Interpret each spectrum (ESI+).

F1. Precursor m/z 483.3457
# Strong
57.0709 [C4H9+]; 71.0865 [C5H11+]; 85.1021 [C6H13+]; 483.3457 [precursor]
# Medium
91.9326; 101.0605 [C5H9O2+]; 111.0447 [C6H7O2+]; 129.0549 [C6H9O3+]; 147.0658 [C6H11O4+]; 200.2009
What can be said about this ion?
[M+Na]+ of C29H48O4; a weak lead is 2-O-(8-methylnonyl) 1-O-undecyl benzene-1,2-dicarboxylate, CCCCCCCCCCCOC(=O)c1ccccc1C(=O)OCCCCCCCC(C)C or something close to it. Another ion of the same compound would help confirm this. (p = 0.51). Retention time: 10.1 min.

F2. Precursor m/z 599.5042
# Strong
88.1130; 91.0552 [C7H7+]; 313.2749 [C19H37O3+]; 599.5082 [precursor]
# Medium
57.0707 [C4H9+]; 71.0864 [C5H11+]; 81.0706 [C6H9+]; 91.9324; 95.0861 [C7H11+]; 102.1282
Best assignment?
Tentative composition C39H67O4+. (p = 0.52). Retention time: 10.2 min.

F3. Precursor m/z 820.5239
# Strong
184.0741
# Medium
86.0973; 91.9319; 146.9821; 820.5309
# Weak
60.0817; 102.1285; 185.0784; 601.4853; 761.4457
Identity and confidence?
Low-mass fragments fit 102.1285 C6H16N+, 86.0973 C5H12N+, 60.0817 C3H10N+. Retention time: 10.3 min.

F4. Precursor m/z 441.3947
# Strong
59.0614
# Medium
57.0709 [C4H9+]; 71.0865 [C5H11+]; 85.1020 [C6H13+]; 101.0605 [C5H9O2+]; 111.0448 [C6H7O2+]; 129.0553 [C6H9O3+]; 147.0658 [C6H11O4+]
# Weak
83.0500 [C5H7O+]; 88.1127
Best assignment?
Ion C27H53O4+, likely [M+H]+ of C27H52O4; structure open. (p = 0.90). Retention time: 10.3 min.
Chance of each structure for C27H52O4 [M+H]+: CCCCCCCCCCCCCOC(=O)CCCCC(=O)OCCCCCCCC (in silico) 0.14; none of these 0.86

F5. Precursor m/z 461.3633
# Strong
59.0614
# Medium
57.0709 [C4H9+]; 71.0865 [C5H11+]; 85.1021 [C6H13+]; 149.0239 [C8H5O3+]
# Weak
91.9331; 99.1176
What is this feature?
Composition C29H49O4+; not identified further. (p = 1.00). Retention time: 10.3 min.

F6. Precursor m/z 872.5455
# Strong
184.0741
# Medium
86.0973 [C5H12N+]; 125.0004; 872.5438 [precursor]
# Weak
146.9825; 185.0777
Best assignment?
Tentative composition C47H80NNaO10P+. Another ion of the same compound would help confirm this. (p = 0.87). Retention time: 10.4 min.

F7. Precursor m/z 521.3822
# Strong
521.3831 [precursor]
# Medium
57.0709 [C4H9+]; 59.0614; 127.1123 [C8H15O+]; 355.2854
# Weak
57.9321; 74.0972; 88.1127; 327.2545; 377.2678 [C21H38NaO4+ loss of C8H16O2]
Annotation?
Ion C29H54NaO6+, likely [M+Na]+ of C29H54O6; structure open. (p = 0.99). Retention time: 10.4 min.

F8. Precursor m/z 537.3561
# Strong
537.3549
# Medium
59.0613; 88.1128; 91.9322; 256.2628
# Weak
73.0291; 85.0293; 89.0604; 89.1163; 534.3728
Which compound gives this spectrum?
Tentative composition C29H54KO6+. Another ion of the same compound would help confirm this. Much of the strong signal is not assigned to this ion. Retention time: 10.4 min.

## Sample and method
Organism: Homo sapiens
Acquired on: Q-Exactive
Preparation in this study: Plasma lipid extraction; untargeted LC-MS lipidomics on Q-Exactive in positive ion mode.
Method: positive mode LC-MS, Q-Exactive
Material: plasma
Clinical group: early-stage lung cancer
Project: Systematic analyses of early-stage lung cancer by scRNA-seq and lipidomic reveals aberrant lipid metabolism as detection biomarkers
